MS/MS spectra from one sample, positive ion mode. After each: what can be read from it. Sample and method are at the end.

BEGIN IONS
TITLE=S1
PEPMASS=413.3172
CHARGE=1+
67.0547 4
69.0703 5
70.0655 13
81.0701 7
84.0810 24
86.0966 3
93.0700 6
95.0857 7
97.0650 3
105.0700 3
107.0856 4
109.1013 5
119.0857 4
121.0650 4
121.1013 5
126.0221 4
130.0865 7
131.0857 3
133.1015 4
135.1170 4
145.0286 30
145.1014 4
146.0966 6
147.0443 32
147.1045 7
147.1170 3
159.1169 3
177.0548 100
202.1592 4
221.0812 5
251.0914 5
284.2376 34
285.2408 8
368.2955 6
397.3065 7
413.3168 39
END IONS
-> Fragments with one fitting formula: 146.0966 C10H12N+, 130.0865 C6H12NO2+, 109.1013 C8H13+, 95.0857 C7H11+, 93.0700 C7H9+, 84.0810 C5H10N+, 81.0701 C6H9+, 70.0655 C4H8N+, 69.0703 C5H9+. Commonly read as 84.0810 (lysine or pipecolate immonium), though other structures fit. Formula: undetermined. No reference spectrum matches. Elutes at 224 s.

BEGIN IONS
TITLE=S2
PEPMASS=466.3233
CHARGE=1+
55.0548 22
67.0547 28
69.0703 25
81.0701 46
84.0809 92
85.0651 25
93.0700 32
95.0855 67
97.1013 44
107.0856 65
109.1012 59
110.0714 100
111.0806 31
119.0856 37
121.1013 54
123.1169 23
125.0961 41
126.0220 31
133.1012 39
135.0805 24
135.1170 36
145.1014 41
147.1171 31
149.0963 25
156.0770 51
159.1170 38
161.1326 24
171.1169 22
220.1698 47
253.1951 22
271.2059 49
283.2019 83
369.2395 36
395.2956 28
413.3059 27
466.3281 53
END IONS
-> Fragments with one fitting formula: 171.1169 C13H15+, 161.1326 C12H17+, 159.1170 C12H15+, 156.0770 C6H10N3O2+, 149.0963 C10H13O+, 147.1171 C11H15+, 145.1014 C11H13+, 135.0805 C9H11O+, 125.0961 C8H13O+, 123.1169 C9H15+, 119.0856 C9H11+, 111.0806 C7H11O+, 110.0714 C5H8N3+, 109.1012 C8H13+, 107.0856 C8H11+, 97.1013 C7H13+, 95.0855 C7H11+, 93.0700 C7H9+, 85.0651 C5H9O+, 84.0809 C5H10N+, 81.0701 C6H9+, 69.0703 C5H9+, 67.0547 C5H7+, 55.0548 C4H7+. Commonly read as 110.0714 (histidine immonium), 84.0809 (lysine or pipecolate immonium), though other structures fit. Formula: undetermined. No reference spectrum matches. Elutes at 227 s.

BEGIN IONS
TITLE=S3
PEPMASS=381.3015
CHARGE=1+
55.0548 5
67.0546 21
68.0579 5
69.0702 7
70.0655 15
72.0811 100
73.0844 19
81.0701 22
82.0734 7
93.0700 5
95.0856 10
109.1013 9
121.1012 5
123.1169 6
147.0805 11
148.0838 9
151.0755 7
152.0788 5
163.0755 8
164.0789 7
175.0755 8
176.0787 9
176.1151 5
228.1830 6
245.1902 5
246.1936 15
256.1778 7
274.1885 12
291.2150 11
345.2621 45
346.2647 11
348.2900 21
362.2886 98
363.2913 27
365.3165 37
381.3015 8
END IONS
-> Fragments with one fitting formula: 151.0755 C9H11O2+, 123.1169 C9H15+, 109.1013 C8H13+, 95.0856 C7H11+, 81.0701 C6H9+, 72.0811 C4H10N+, 70.0655 C4H8N+, 69.0702 C5H9+, 67.0546 C5H7+. Commonly read as 70.0655 (proline immonium), though other structures fit. Formula: undetermined. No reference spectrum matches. Elutes at 228 s.

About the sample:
Species: Mus musculus
MS platform: Q Exactive
Preparation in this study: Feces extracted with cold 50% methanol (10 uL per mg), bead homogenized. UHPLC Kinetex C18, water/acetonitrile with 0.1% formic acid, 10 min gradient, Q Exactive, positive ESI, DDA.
Method: C18 positive mode DDA Q Exactive
Material: feces
Title: Maternal Infant Mouse Antibiotics
